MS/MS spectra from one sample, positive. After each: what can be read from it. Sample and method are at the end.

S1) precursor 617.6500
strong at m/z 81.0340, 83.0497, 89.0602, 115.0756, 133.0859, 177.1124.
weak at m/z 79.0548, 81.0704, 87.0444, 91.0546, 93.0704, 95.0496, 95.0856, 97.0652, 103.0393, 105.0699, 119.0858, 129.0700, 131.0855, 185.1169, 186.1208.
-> Fragments with one fitting formula: 131.0855 C10H11+, 115.0756 C6H11O2+, 105.0699 C8H9+, 103.0393 C4H7O3+, 95.0496 C6H7O+, 91.0546 C7H7+, 89.0602 C4H9O2+, 87.0444 C4H7O2+, 83.0497 C5H7O+, 81.0704 C6H9+, 81.0340 C5H5O+, 79.0548 C6H7+. Possible markers: 89.0602 (polyethylene glycol unit). No confident formula. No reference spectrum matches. RT = 4.4 min

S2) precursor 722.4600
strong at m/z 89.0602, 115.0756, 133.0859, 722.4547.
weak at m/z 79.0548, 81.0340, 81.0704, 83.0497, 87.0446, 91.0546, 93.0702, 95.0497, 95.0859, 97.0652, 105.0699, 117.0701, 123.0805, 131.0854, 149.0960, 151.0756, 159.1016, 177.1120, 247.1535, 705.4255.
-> Fragments with one fitting formula: 159.1016 C8H15O3+, 131.0854 C10H11+, 115.0756 C6H11O2+, 105.0699 C8H9+, 95.0497 C6H7O+, 91.0546 C7H7+, 89.0602 C4H9O2+, 87.0446 C4H7O2+, 83.0497 C5H7O+, 81.0340 C5H5O+, 79.0548 C6H7+. Possible markers: 89.0602 (polyethylene glycol unit). No confident formula. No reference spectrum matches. RT = 4.4 min

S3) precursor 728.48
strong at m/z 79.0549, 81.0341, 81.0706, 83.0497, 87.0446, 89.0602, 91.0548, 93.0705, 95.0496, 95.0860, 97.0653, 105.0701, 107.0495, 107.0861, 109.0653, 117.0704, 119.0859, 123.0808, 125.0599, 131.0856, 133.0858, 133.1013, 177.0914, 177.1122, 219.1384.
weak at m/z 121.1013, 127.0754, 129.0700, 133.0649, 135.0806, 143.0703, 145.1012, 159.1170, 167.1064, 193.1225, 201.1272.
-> Fragments with one fitting formula: 159.1170 C12H15+, 145.1012 C11H13+, 143.0703 C7H11O3+, 135.0806 C9H11O+, 131.0856 C10H11+, 129.0700 C10H9+, 127.0754 C7H11O2+, 125.0599 C7H9O2+, 123.0808 C8H11O+, 121.1013 C9H13+, 119.0859 C9H11+, 117.0704 C9H9+, 109.0653 C7H9O+, 107.0861 C8H11+, 107.0495 C7H7O+, 105.0701 C8H9+, 97.0653 C6H9O+, 95.0860 C7H11+, 95.0496 C6H7O+, 93.0705 C7H9+, 91.0548 C7H7+, 89.0602 C4H9O2+, 87.0446 C4H7O2+, 83.0497 C5H7O+, 81.0706 C6H9+, 81.0341 C5H5O+, 79.0549 C6H7+. Possible markers: 91.0548 (benzyl or tropylium), 89.0602 (polyethylene glycol unit). No confident formula. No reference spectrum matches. RT = 4.4 min

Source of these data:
Sample origin: Homo sapiens
Mass spectrometer: Q Exactive
Study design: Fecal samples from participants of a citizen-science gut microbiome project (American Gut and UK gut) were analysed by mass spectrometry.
This injection: method: Q Exactive; material: feces
Dataset: AMG SeedGrant
Keywords: fecal, American gut, uk gut
Accession: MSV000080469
